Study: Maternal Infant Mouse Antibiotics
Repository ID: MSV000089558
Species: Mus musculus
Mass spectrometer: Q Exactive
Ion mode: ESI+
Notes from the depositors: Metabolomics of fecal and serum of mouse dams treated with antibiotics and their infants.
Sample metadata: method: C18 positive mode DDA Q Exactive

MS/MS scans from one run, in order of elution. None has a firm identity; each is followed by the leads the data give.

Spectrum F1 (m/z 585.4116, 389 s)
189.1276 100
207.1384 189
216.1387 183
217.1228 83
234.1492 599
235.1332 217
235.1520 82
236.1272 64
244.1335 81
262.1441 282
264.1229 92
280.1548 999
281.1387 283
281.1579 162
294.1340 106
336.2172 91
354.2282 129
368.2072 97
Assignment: Ranked ion formulas (unconfirmed): C31H57N2O8+ (score 0.49, explains 88%). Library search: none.

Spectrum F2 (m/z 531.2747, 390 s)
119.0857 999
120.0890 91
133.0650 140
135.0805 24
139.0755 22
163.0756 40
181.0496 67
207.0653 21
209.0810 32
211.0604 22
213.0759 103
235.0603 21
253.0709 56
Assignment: Ranked ion formulas (unconfirmed): C33H39O6+ (score 0.78, explains 93%); C25H43N2O8S+ (score 0.21, explains 100%). Assuming C33H39O6+: peaks explained: 253.0709 C12H13O6+, 213.0759 C10H13O5+, 181.0496 C9H9O4+, 163.0756 C10H11O2+, 133.0650 C9H9O+, 119.0857 C9H11+. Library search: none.

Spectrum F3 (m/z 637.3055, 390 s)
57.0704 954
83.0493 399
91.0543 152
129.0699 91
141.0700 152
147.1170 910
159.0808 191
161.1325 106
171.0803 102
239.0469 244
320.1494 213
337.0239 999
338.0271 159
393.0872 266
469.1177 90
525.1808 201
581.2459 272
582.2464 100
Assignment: Ion formula probably C33H51O8P2+.
Chance of each structure for C33H50O8P2 [M+H]+: CC(C)(C)c1ccc(OP2(=O)OCC3(CO2)COP(=O)(Oc2ccc(C(C)(C)C)cc2C(C)(C)C)OC3)c(C(C)(C)C)c1, p=49%; other, p=51%
Fragment ions: 57.0704 C4H9+; 83.0493 C5H7O+; 91.0543 C7H7+; 129.0699 C10H9+; 141.0700 C11H9+; 147.1170 C11H15+; 159.0808 C11H11O+; 161.1325 C12H17+; 171.0803 C12H11O+; 239.0469 C11H12O4P+; 337.0239 C11H15O8P2+; 393.0872 C15H23O8P2+; 469.1177 C21H27O8P2+ loss of C12H24; 525.1808 C25H35O8P2+ loss of C8H16

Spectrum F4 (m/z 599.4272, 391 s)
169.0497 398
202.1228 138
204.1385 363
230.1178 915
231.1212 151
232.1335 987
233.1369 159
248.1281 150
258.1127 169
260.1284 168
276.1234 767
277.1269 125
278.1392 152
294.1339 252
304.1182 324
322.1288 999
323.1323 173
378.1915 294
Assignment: Fragments with one fitting formula: 169.0497 C8H9O4+. Formula: undetermined. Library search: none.

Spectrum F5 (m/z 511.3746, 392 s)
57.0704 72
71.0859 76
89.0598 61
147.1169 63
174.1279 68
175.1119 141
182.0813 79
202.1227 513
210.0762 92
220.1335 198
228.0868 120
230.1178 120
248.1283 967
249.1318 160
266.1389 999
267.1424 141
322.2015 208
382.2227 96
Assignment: Ranked ion formulas (unconfirmed): C28H51N2O6+ (score 0.63, explains 87%). Assuming C28H51N2O6+: fragment formulas: 382.2227 C20H32NO6+, 322.2015 C18H28NO4+, 266.1389 C14H20NO4+, 248.1283 C14H18NO3+, 230.1178 C14H16NO2+, 228.0868 C10H14NO5+, 220.1335 C13H18NO2+, 210.0762 C10H12NO4+, 202.1227 C13H16NO+, 182.0813 C9H12NO3+, 175.1119 C12H15O+, 174.1279 C12H16N+, 147.1169 C11H15+, 71.0859 C5H11+, 57.0704 C4H9+. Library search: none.

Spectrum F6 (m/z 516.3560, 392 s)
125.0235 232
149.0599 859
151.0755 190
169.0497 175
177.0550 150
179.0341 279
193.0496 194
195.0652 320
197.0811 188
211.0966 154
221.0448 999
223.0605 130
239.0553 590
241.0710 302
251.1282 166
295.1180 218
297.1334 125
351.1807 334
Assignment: Ion formula probably C27H50NO8+.
Fragment ions: 125.0235 C6H5O3+; 149.0599 C9H9O2+; 151.0755 C9H11O2+; 169.0497 C8H9O4+; 177.0550 C10H9O3+; 179.0341 C9H7O4+; 193.0496 C10H9O4+; 195.0652 C10H11O4+; 197.0811 C10H13O4+; 211.0966 C11H15O4+; 221.0448 C11H9O5+; 223.0605 C11H11O5+; 239.0553 C11H11O6+; 241.0710 C11H13O6+; 251.1282 C14H19O4+

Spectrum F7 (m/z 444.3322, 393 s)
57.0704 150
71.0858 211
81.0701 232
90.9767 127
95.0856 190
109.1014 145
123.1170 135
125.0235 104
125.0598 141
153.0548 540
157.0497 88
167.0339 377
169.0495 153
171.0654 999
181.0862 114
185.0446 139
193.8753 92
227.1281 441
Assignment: Ion C24H46NO6+, likely [M+NH4]+ of C24H42O6; structure open. Likely class: Fatty Acyls. A better scan would help confirm this.
Chance of each structure for C24H42O6 [M+NH4]+: CCCCCC=CCC(OC(C)=O)C(CCCCCCCC(=O)OCC)OC(C)=O (in silico), p=12%; other, p=88%
Fragment ions: 57.0704 C4H9+; 71.0858 C5H11+; 81.0701 C6H9+; 95.0856 C7H11+; 109.1014 C8H13+; 123.1170 C9H15+; 125.0235 C6H5O3+; 125.0598 C7H9O2+; 153.0548 C8H9O3+; 157.0497 C7H9O4+; 167.0339 C8H7O4+; 169.0495 C8H9O4+; 171.0654 C8H11O4+; 181.0862 C10H13O3+; 185.0446 C8H9O5+; 227.1281 C12H19O4+

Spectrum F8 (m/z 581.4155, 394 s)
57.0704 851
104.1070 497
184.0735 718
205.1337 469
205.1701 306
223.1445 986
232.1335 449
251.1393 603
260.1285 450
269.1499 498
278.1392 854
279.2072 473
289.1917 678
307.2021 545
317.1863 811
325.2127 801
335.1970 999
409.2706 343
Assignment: Fragments with one fitting formula: 104.1070 C5H14NO+, 57.0704 C4H9+. Ranked ion formulas (unconfirmed): C32H57N2O7+ (score 0.22, explains 96%). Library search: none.

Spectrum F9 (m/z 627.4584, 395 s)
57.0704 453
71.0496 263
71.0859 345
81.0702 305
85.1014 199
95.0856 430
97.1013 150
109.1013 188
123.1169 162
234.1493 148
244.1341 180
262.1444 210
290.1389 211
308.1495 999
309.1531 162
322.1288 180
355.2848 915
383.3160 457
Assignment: Ion C34H63N2O8+, likely [M+NH4]+ of C34H59NO8; structure open.
Fragment ions: 57.0704 C4H9+; 71.0496 C4H7O+; 71.0859 C5H11+; 81.0702 C6H9+; 85.1014 C6H13+; 95.0856 C7H11+; 97.1013 C7H13+; 109.1013 C8H13+; 123.1169 C9H15+; 234.1493 C14H20NO2+; 244.1341 C15H18NO2+; 262.1444 C15H20NO3+; 290.1389 C16H20NO4+; 308.1495 C16H22NO5+; 322.1288 C16H20NO6+; 355.2848 C21H39O4+; 383.3160 C23H43O4+

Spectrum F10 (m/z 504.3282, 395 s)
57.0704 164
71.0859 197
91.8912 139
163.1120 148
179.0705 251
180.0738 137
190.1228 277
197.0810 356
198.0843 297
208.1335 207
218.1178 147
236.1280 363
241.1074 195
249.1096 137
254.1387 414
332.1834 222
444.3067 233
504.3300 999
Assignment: Precursor loses C2H4O2 to 444.3067. Fragments with one fitting formula: 163.1120 C11H15O+, 71.0859 C5H11+, 57.0704 C4H9+. Ranked ion formulas (unconfirmed): C24H46N3O8+ (score 0.36, explains 92%). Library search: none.

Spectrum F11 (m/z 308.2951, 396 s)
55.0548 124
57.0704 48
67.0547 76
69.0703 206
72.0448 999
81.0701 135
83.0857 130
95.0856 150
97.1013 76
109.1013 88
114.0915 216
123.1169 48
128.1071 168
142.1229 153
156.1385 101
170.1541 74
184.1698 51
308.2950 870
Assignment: Tentatively the lipid FA 18:2 amide of dimethylamine (C20H37NO, [M+H]+).
Fragment ions: 55.0548 C4H7+; 57.0704 C4H9+; 67.0547 C5H7+; 69.0703 C5H9+; 72.0448 C3H6NO+; 81.0701 C6H9+; 83.0857 C6H11+; 95.0856 C7H11+; 97.1013 C7H13+; 109.1013 C8H13+ loss of C12H25NO; 114.0915 C6H12NO+ loss of C14H26; 123.1169 C9H15+ loss of C11H23NO; 128.1071 C7H14NO+ loss of C13H24; 142.1229 C8H16NO+ loss of C12H22; 156.1385 C9H18NO+ loss of C11H20; 170.1541 C10H20NO+ loss of C10H18; 184.1698 C11H22NO+ loss of C9H16; 308.2950 C20H38NO+ precursor

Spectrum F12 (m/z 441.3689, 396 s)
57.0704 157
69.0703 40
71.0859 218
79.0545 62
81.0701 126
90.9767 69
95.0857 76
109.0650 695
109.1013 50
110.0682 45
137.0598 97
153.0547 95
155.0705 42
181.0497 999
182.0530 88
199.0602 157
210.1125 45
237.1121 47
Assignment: Fragments with one fitting formula: 153.0547 C8H9O3+, 109.0650 C7H9O+, 95.0857 C7H11+, 81.0701 C6H9+, 79.0545 C6H7+, 71.0859 C5H11+, 57.0704 C4H9+. Formula: undetermined. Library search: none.

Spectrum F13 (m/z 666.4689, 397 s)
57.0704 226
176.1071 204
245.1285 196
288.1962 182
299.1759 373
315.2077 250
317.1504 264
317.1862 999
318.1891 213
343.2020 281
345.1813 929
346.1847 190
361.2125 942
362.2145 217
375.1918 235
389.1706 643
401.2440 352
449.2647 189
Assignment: Fragments with one fitting formula: 57.0704 C4H9+. Formula: undetermined. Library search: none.

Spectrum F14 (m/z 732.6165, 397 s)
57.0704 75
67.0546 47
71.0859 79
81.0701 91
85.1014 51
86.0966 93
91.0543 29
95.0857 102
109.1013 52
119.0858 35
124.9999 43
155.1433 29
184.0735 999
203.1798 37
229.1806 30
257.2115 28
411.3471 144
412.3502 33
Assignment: Fragments with one fitting formula: 109.1013 C8H13+, 95.0857 C7H11+, 86.0966 C5H12N+, 85.1014 C6H13+, 81.0701 C6H9+, 71.0859 C5H11+, 57.0704 C4H9+. Formula: undetermined. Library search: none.

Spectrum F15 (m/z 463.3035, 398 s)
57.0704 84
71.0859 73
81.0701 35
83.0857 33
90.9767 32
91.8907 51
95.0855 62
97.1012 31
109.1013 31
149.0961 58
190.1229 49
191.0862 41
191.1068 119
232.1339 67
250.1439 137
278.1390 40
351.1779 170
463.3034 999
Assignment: Ion formula probably C25H44NaO6+.
Fragment ions: 57.0704 C4H9+; 71.0859 C5H11+; 81.0701 C6H9+; 83.0857 C6H11+; 95.0855 C7H11+; 97.1012 C7H13+; 109.1013 C8H13+; 149.0961 C10H13O+; 191.0862 C15H11+; 191.1068 C12H15O2+; 351.1779 C17H28NaO6+ loss of C8H16; 463.3034 C25H44NaO6+ precursor
